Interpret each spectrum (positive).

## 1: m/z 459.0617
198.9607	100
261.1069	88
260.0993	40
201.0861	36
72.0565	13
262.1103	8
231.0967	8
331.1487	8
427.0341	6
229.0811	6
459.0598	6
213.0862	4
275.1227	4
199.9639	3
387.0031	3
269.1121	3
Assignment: Formula candidates: C18H20ClN2O8S+ (93% of fragment height). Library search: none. Eluted at 146 s.

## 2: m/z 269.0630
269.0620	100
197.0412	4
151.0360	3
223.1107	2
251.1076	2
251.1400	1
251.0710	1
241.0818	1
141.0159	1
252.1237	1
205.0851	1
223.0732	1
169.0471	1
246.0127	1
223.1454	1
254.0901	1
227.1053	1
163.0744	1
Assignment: Best ion formula, uncertain: C10H14NaO7+. Eluted at 149 s.

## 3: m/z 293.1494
293.1482	100	precursor
275.1366	15	C15H19N2O3+ (loss of H2O)
249.1588	5	C14H21N2O2+ (loss of CO2)
275.1009	5
231.1480	4	C14H19N2O+ (loss of CH2O3)
261.1216	2	C14H17N2O3+ (loss of CH4O)
247.1446	2
247.1059	1	C13H15N2O3+ (loss of C2H6O)
264.1223	1	C14H18NO4+ (loss of CH3N)
276.1198	1
231.1148	1
265.1216	1
122.0593	1	C7H8NO+ (loss of C8H13NO3)
249.1218	1	C13H17N2O3+ (loss of C2H4O)
248.1261	1	C14H18NO3+ (loss of CH3NO)
137.0583	1	C8H9O2+ (loss of C7H12N2O2)
124.0745	1	C7H10NO+ (loss of C8H11NO3)
220.1316	1	C13H18NO2+ (loss of C2H3NO2)
257.1260	1
234.1096	1
248.0898	1
257.0905	1
275.0641	1
218.1162	1
243.1111	1
276.0837	1
Assignment: Tentatively Epiderstatin, CC1CC(C)C(O)=NC1=CC(=O)CC1CC(=O)N=C(O)C1 (C15H20N2O4, [M+H]+). Estimated probability 0.55. Eluted at 151 s.
Structure candidates for C15H20N2O4 [M+H]+, most likely first: 0.55 Epiderstatin, CC1CC(C)C(O)=NC1=CC(=O)CC1CC(=O)N=C(O)C1 | 0.03 CC1(C)CC(=N)C(=C(O)CC2CC(=O)NC(=O)C2)C(=O)C1 | 0.42 not listed

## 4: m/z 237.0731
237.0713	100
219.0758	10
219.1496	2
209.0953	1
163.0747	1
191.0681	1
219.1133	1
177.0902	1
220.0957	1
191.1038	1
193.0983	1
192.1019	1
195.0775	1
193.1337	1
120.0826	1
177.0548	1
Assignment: The ion is C10H14NaO5+. Another ion of the same compound would help confirm this. Eluted at 152 s.

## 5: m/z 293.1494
293.1481	100	precursor
275.1378	16	C15H19N2O3+ (loss of H2O)
275.1032	5
249.1582	4	C14H21N2O2+ (loss of CO2)
231.1482	3	C14H19N2O+ (loss of CH2O3)
261.1216	2	C14H17N2O3+ (loss of CH4O)
247.1054	1
247.1437	1	C14H19N2O2+ (loss of CH2O2)
276.1214	1	C15H18NO4+ (loss of NH3)
231.1145	1
248.1264	1	C14H18NO3+ (loss of CH3NO)
265.1186	1
257.0938	1
258.0748	1
257.1256	1
249.0304	1
249.1215	1
230.1161	1
265.1537	1
201.0896	1
Assignment: Tentatively Epiderstatin, CC1CC(C)C(O)=NC1=CC(=O)CC1CC(=O)N=C(O)C1 (C15H20N2O4, [M+H]+). Estimated probability 0.56. Eluted at 152 s.
Structure candidates for C15H20N2O4 [M+H]+, most likely first: 0.56 Epiderstatin, CC1CC(C)C(O)=NC1=CC(=O)CC1CC(=O)N=C(O)C1 | 0.03 CC1(C)CC(=N)C(=C(O)CC2CC(=O)NC(=O)C2)C(=O)C1 | 0.41 not listed

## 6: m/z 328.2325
133.0853	100	C6H13O3+ (loss of C8H21NO4)
283.1740	88	C12H27O7+ (loss of C2H7N)
89.0591	69	C4H9O2+
177.1114	34	C8H17O4+ (loss of C6H17NO3)
239.1481	10	C10H23O6+ (loss of C4H11NO)
284.1772	9
195.1219	9	C8H19O5+ (loss of C6H15NO2)
107.0697	5	C4H11O3+
151.0957	4	C6H15O4+ (loss of C8H19NO3)
134.0887	4
Assignment: Ion C14H34NO7+, likely [M+NH4]+ of C14H30O7; structure open. Likely class: Organooxygen compounds. Estimated probability 0.90. Eluted at 155 s.
Structure candidates for C14H30O7 [M+NH4]+, most likely first: 0.61 CCOCCOCCOCCOCCOCCOCCO | 0.39 not listed

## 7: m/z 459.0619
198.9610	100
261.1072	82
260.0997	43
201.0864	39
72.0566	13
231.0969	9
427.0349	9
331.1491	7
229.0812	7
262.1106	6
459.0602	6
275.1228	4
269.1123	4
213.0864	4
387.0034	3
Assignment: Formula candidates: C18H20ClN2O8S+ (94% of fragment height). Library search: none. Eluted at 158 s.

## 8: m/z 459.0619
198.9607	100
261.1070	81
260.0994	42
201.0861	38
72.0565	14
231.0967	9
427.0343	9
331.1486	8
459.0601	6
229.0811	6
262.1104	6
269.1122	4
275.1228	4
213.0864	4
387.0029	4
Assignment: Formula candidates: C18H20ClN2O8S+ (93% of fragment height). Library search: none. Eluted at 160 s.

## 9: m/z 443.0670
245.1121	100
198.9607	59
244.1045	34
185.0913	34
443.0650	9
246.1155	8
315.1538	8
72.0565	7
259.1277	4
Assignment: Formula candidates: C18H20ClN2O7S+ (90% of fragment height). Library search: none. Eluted at 162 s.

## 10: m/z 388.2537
87.0434	100	C4H7O2+
131.0695	48	C6H11O3+
219.1217	18
113.0590	12	C6H9O2+
175.0959	11	C8H15O4+
370.1333	10
89.0591	10	C4H9O2+
133.0851	7	C6H13O3+
370.1793	5
307.1749	5
157.0851	4	C8H13O3+
117.0903	4	C6H13O2+
201.1112	4	C10H17O4+ (loss of C6H21NO5)
343.1264	3
360.1100	3
342.1396	3
371.1240	3
325.1243	3
Assignment: Tentatively Octaethylene glycol, OCCOCCOCCOCCOCCOCCOCCOCCO or a related isomer (C16H34O9, [M+NH4]+). Likely class: Organooxygen compounds. Estimated probability 0.64. Eluted at 163 s.
Structure candidates for C16H34O9 [M+NH4]+, most likely first: 0.38 Octaethylene glycol, OCCOCCOCCOCCOCCOCCOCCOCCO | 0.62 not listed

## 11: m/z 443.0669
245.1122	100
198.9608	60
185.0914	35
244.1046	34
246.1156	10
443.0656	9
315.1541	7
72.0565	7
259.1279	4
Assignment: Formula candidates: C18H20ClN2O7S+ (89% of fragment height). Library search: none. Eluted at 164 s.

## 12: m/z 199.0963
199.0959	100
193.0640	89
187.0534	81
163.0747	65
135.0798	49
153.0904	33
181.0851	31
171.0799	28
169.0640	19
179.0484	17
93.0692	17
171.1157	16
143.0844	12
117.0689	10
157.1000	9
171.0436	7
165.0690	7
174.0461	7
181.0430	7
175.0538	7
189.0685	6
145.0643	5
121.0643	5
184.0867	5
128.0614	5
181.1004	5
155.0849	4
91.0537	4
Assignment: The ion is C10H15O4+. This scan alone may not settle the call. Eluted at 184 s.

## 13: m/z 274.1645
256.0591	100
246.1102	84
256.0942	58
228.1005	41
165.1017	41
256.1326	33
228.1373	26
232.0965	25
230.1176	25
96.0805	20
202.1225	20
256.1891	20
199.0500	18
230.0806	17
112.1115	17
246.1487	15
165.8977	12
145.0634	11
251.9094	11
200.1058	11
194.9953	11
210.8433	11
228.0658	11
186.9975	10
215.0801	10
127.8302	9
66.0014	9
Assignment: Losses from the precursor: C6H10O5 to 112.1115. Small ions: 165.1017 C9H13N2O+, 112.1115 C7H14N+, 96.0805 C6H10N+. No formula scored well. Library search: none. Eluted at 190 s.

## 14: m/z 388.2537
133.0853	100	C6H13O3+ (*CCOCCOCCO)
89.0591	77	C4H9O2+ (*CCOCCO)
177.1115	25	C8H17O4+ (*CCOCCOCCOCCO)
371.2246	12	C16H35O9+ (loss of NH3)
107.0696	7	C4H11O3+ (*OCCOCCO)
87.0436	4	C4H7O2+
176.1058	4	C11H14NO+
370.1693	4
Assignment: Likely Octaethylene glycol, OCCOCCOCCOCCOCCOCCOCCOCCO (C16H34O9, [M+NH4]+). Likely class: Organooxygen compounds. Estimated probability 0.90. Eluted at 192 s.
Structure candidates for C16H34O9 [M+NH4]+, most likely first: 0.90 Octaethylene glycol, OCCOCCOCCOCCOCCOCCOCCOCCO | 0.10 not listed

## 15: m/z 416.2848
133.0853	100	C6H13O3+
89.0591	67	C4H9O2+
177.1115	30	C8H17O4+
371.2263	18	C16H35O9+ (loss of C2H7N)
134.0886	5
107.0698	5	C4H11O3+
283.1740	5	C12H27O7+ (loss of C6H15NO2)
327.2002	4
221.1377	4
372.2285	3
Assignment: Ion C18H42NO9+, likely [M+NH4]+ of C18H38O9; structure open. Estimated probability 0.84. Eluted at 194 s.
Structure candidates for C18H38O9 [M+NH4]+, most likely first: 0.41 3,6,9,12,15,18,21,24-octaoxahexacosan-1-ol, CCOCCOCCOCCOCCOCCOCCOCCOCCO | 0.59 not listed

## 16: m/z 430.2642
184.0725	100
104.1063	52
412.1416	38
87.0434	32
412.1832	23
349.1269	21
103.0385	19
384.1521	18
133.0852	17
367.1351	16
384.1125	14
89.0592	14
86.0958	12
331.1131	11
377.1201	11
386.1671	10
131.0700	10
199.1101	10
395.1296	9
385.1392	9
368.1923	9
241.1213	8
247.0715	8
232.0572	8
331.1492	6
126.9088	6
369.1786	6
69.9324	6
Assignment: Small ions: 133.0852 C6H13O3+, 131.0700 C6H11O3+, 104.1063 C5H14NO+, 103.0385 C4H7O3+, 89.0592 C4H9O2+, 87.0434 C4H7O2+, 86.0958 C5H12N+. Commonly read as 133.0852 (polyethylene glycol unit), 104.1063 (choline), though other structures fit. No formula scored well. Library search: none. Eluted at 199 s.

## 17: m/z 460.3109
133.0852	100	C6H13O3+
89.0591	72	C4H9O2+
177.1115	27	C8H17O4+
134.0887	12
415.2506	8	C18H39O10+ (loss of C2H7N)
107.0702	6	C4H11O3+
442.1958	4
443.1791	4
90.0630	4
178.1163	4
221.1392	3
239.1488	3
343.4109	3
130.0863	3
Assignment: Tentatively PEG-10EO, CCOCCOCCOCCOCCOCCOCCOCCOCCOCCO (C20H42O10, [M+NH4]+). Likely class: Organooxygen compounds. Estimated probability 0.52. Eluted at 207 s.
Structure candidates for C20H42O10 [M+NH4]+, most likely first: 0.52 PEG-10EO, CCOCCOCCOCCOCCOCCOCCOCCOCCOCCO | 0.48 not listed

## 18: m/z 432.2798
133.0853	100	C6H13O3+ (*CCOCCOCCO)
89.0591	82	C4H9O2+ (*CCOCCO)
177.1114	23	C8H17O4+ (*CCOCCOCCOCCO)
107.0697	6	C4H11O3+ (*OCCOCCO)
415.2520	5	C18H39O10+ (loss of NH3)
87.0435	4
131.0695	3
Assignment: Likely Nonaethylene glycol, OCCOCCOCCOCCOCCOCCOCCOCCOCCO (C18H38O10, [M+NH4]+). Likely class: Organooxygen compounds. Estimated probability 0.87. Eluted at 208 s.
Structure candidates for C18H38O10 [M+NH4]+, most likely first: 0.87 Nonaethylene glycol, OCCOCCOCCOCCOCCOCCOCCOCCOCCO | 0.13 not listed

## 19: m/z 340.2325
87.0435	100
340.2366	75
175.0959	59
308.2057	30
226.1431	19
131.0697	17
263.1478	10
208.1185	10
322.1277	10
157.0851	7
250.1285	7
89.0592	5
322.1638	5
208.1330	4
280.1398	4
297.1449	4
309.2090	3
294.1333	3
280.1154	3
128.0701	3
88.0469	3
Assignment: Losses from the precursor: CH4O to 308.2057. Small ions: 131.0697 C6H11O3+, 89.0592 C4H9O2+, 87.0435 C4H7O2+. Formula candidates: C15H34NO7+ (63% of fragment height). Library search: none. Eluted at 217 s.

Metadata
Source given for the study: environmental samples
Mass spectrometer: LTQ Orbitrap Elite
Setting: pier ocean water
Latitude and longitude as deposited: 32.87 N, 117.26 W
Material: seawater or river water
Method: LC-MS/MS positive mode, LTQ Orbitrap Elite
Extract: PPL solid-phase extraction
Dataset: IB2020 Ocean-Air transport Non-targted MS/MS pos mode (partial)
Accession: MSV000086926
